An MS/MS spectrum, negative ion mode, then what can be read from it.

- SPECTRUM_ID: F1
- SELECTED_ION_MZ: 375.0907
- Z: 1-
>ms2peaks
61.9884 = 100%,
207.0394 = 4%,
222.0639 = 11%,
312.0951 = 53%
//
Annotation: No formula scored well. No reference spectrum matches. RT = 2.7 min Energy setting: 30.

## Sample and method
MS platform: Thermo Scientific Q Exactive Plus
